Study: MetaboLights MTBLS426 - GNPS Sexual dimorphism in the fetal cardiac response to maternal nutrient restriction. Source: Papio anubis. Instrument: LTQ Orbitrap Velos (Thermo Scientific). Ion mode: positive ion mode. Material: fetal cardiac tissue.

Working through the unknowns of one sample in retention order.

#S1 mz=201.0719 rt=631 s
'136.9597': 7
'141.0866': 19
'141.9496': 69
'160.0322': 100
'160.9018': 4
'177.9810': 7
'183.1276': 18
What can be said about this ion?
Probably not a sample metabolite as such: magnesium adduct ion, MgC6H13N2O4+. A better scan would help confirm this. (p = 0.79)

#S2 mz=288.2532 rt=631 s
'106.0860': 100 [C4H12NO2+]
'227.2003': 37 [C14H27O2+ (C2H7NO lost)]
'270.2425': 5 [C16H32NO2+ (H2O lost)]
'288.2531': 55 [precursor]
What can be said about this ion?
Likely Lauryl diethanolamide, CCCCCCCCCCCC(=O)N(CCO)CCO or a close isomer (C16H33NO3, [M+H]+). Class: Fatty Acyls. (p = 0.83).
Ranked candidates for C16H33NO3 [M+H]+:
  Lauryl diethanolamide, CCCCCCCCCCCC(=O)N(CCO)CCO: 0.45
  other: 0.55

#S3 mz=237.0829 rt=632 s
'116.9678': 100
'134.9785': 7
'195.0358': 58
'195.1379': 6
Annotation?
Probably not a sample metabolite as such: calcium adduct ion, CaC8H21O3S+. (p = 0.93)

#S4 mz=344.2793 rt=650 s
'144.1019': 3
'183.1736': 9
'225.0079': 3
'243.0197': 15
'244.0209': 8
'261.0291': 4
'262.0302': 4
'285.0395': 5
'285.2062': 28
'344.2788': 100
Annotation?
Ion formula C19H38NO4+; adduct and structure open.

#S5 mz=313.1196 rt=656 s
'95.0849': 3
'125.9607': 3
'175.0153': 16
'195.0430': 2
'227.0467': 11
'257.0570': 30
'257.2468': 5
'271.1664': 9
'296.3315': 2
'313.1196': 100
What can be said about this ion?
Mass differences fit C4H8 to 257.0570. Fragments with one fitting formula: 95.0849 C7H11+. Ranked ion formulas (unconfirmed): C15H22O5P+, score 0.30. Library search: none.

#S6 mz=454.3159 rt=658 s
'100.0752': 6 [C5H10NO+]
'138.1277': 5 [C9H16N+]
'142.1225': 45 [C8H16NO+]
'156.1381': 34 [C9H18NO+]
'174.1480': 3 [C9H20NO2+]
'195.1371': 3 [C12H19O2+]
'281.1738': 6 [C16H25O4+]
'314.1964': 7 [C16H28NO5+]
'354.2269': 59 [C19H32NO5+]
'454.3155': 100 [precursor]
Annotation?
Likely formula C25H43NO6 ([M+H]+, ion C25H44NO6+). (p = 0.75)

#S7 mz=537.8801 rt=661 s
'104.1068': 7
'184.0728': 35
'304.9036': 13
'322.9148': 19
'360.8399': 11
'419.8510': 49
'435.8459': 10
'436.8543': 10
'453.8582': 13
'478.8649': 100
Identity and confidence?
Reads as inorganic or metal-containing ion. (p = 0.80)

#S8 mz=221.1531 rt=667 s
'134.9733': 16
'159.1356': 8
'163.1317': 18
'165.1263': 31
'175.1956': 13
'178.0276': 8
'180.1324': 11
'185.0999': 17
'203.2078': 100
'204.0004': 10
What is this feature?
Ion formula C14H21O2+; adduct and structure open. A better scan would help confirm this. Much of the strong signal is not assigned to this ion.

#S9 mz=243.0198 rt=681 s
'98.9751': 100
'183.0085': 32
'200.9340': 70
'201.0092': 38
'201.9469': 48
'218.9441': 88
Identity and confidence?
Reads as inorganic or metal-containing ion. (p = 0.80)

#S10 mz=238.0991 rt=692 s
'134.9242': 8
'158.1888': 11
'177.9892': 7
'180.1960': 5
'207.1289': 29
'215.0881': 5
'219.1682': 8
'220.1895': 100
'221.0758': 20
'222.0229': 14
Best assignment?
Ion formula C13H17ClNO+; adduct and structure open. A better scan would help confirm this. Much of the strong signal is not assigned to this ion.

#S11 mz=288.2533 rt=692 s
'106.0860': 100 [C4H12NO2+]
'227.2003': 32 [C14H27O2+ (C2H7NO lost)]
'270.2424': 5 [C16H32NO2+ (H2O lost)]
'288.2530': 58 [precursor]
Annotation?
Likely Lauryl diethanolamide, CCCCCCCCCCCC(=O)N(CCO)CCO or a close isomer (C16H33NO3, [M+H]+). Class: Fatty Acyls. (p = 0.83).
Ranked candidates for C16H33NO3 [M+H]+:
  Lauryl diethanolamide, CCCCCCCCCCCC(=O)N(CCO)CCO: 0.45
  other: 0.55

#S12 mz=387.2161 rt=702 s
'135.0804': 4 [C9H11O+]
'147.1185': 4
'183.0645': 11 [C9H11O4+]
'197.0806': 40 [C10H13O4+]
'223.0981': 4
'237.1122': 7 [C13H17O4+]
'303.1557': 5
'327.0034': 6
'331.1299': 17
'387.2167': 100 [precursor]
Best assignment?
Tentative composition C23H31O5+. (p = 0.55)

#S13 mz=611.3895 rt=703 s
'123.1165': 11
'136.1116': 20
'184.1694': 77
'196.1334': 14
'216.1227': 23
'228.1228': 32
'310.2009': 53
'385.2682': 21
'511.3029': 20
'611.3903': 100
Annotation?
Fragments with one fitting formula: 136.1116 C9H14N+, 123.1165 C9H15+. Ranked ion formulas (unconfirmed): C32H55N2O9+, score 0.13. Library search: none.

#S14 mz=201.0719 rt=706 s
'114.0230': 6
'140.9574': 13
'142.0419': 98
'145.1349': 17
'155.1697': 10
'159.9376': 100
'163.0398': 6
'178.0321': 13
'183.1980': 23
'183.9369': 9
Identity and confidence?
Probably not a sample metabolite as such: magnesium adduct ion, MgC6H13N2O4+. A better scan would help confirm this. (p = 0.79)

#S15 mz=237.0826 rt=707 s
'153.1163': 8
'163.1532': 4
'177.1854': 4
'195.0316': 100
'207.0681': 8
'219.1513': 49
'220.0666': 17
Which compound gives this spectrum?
Probably not a sample metabolite as such: calcium adduct ion, CaC8H21O3S+. A better scan would help confirm this. (p = 0.91)

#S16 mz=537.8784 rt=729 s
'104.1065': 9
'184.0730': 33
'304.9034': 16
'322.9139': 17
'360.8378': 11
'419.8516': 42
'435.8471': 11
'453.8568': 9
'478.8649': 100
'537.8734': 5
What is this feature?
Reads as inorganic or metal-containing ion. (p = 0.80)

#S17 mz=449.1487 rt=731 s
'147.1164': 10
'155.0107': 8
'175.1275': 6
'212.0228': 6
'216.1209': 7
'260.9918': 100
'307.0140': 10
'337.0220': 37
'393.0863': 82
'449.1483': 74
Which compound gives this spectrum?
Mass differences fit C4H8 to 393.0863. Fragments with one fitting formula: 147.1164 C11H15+. No formula scored well. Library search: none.

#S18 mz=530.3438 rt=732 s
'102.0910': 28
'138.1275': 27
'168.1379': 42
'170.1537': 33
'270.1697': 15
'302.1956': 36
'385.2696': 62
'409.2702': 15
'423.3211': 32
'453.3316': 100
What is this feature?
Fragments with one fitting formula: 138.1275 C9H16N+. No formula scored well. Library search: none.

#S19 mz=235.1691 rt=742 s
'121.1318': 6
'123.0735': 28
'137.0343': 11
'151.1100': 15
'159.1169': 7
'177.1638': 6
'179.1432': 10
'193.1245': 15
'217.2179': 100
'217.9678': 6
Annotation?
Ion formula C15H23O2+; adduct and structure open. A better scan would help confirm this. Much of the strong signal is not assigned to this ion.

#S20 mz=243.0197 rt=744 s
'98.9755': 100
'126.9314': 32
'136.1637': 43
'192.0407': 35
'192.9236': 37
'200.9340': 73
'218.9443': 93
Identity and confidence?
Reads as inorganic or metal-containing ion. (p = 0.65)

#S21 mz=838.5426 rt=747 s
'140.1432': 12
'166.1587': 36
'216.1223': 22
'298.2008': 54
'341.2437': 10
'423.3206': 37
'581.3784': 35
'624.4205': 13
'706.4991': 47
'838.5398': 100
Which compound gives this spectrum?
Mass differences fit C5H8O4 to 706.4991. Fragments with one fitting formula: 166.1587 C11H20N+, 140.1432 C9H18N+. No formula scored well. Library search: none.

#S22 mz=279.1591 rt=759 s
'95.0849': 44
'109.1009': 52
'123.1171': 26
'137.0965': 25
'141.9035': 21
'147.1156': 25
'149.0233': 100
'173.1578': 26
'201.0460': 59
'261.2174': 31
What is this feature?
Likely formula C16H22O4 ([M+H]+, ion C16H23O4+).

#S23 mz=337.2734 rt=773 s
'93.0696': 10 [C7H9+]
'95.0852': 33 [C7H11+]
'97.1008': 8 [C7H13+]
'107.0852': 9 [C8H11+]
'109.1009': 21 [C8H13+]
'121.1010': 11 [C9H13+]
'123.1166': 13 [C9H15+]
'133.1010': 8 [C10H13+]
'135.1167': 8 [C10H15+]
'337.2734': 100 [precursor]
Which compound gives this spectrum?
Likely the lipid MG 18:2 (C21H38O4, [M+H-H2O]+). (p = 0.72)

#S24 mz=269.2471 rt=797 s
'95.0852': 42 [C7H11+]
'109.1009': 100 [C8H13+]
'111.1166': 34 [C8H15+]
'123.1167': 79 [C9H15+]
'127.1114': 31 [C8H15O+]
'137.1324': 48 [C10H17+]
'149.1325': 39
'163.1478': 33
'191.1790': 57 [C14H23+ (C3H10O2 lost)]
'251.2002': 68
What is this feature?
Likely formula C17H32O2 ([M+H]+, ion C17H33O2+). (p = 0.83)

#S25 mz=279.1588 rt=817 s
'95.0853': 11 [C7H11+]
'109.1003': 16 [C8H13+]
'123.1172': 13 [C9H15+]
'149.0232': 100 [C8H5O3+]
'149.1303': 8
'180.0145': 6
'214.8676': 8
'220.1223': 7
'241.9067': 7
'261.2200': 16
What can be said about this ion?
Likely formula C16H22O4 ([M+H]+, ion C16H23O4+). Class: Benzene and substituted derivatives. (p = 0.95).
Ranked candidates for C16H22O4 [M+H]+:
  Dibutyl phthalate, CCCCOC(=O)c1ccccc1C(=O)OCCCC: 0.30
  Diisobutyl phthalate, CC(C)COC(=O)c1ccccc1C(=O)OCC(C)C: 0.07
  MEHP, CCCCC(CC)COC(=O)c1ccccc1C(=O)O: 0.05
  other: 0.58

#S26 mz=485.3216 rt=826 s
'116.1069': 100 [C6H14NO+]
'123.1168': 18 [C9H15+]
'142.1227': 6 [C8H16NO+]
'198.1852': 7 [C12H24NO+]
'438.3217': 8
'485.3218': 79 [precursor]
Identity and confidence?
Tentative composition C25H45N2O7+. (p = 0.76)

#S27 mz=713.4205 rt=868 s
'123.1167': 12 [C9H15+]
'159.0652': 15 [C7H11O4+]
'216.1228': 100 [C10H18NO4+]
'242.1385': 7 [C12H20NO4+]
'298.2010': 8 [C16H28NO4+]
Which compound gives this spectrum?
Tentative composition C36H61N2O12+. (p = 0.67)

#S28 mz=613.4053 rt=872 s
'116.1068': 73 [C6H14NO+]
'123.1167': 9 [C9H15+]
'142.1226': 3 [C8H16NO+]
'198.1851': 5 [C12H24NO+]
'216.1228': 15 [C10H18NO4+]
'298.2010': 17 [C16H28NO4+]
'399.2851': 9 [C21H39N2O5+]
'538.3364': 3 [C29H48NO8+ (C3H9NO lost)]
'613.4047': 100 [precursor]
Which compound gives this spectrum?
Likely formula C32H56N2O9 ([M+H]+, ion C32H57N2O9+). (p = 0.76)

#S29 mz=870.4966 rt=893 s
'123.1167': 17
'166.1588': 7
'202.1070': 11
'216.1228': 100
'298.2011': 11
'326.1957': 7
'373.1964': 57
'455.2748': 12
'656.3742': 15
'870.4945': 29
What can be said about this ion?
Fragments with one fitting formula: 166.1588 C11H20N+, 123.1167 C9H15+. No formula scored well. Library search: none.

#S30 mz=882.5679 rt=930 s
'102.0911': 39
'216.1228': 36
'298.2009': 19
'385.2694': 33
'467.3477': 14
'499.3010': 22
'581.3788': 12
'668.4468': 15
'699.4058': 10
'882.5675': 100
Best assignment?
No formula scored well. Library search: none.
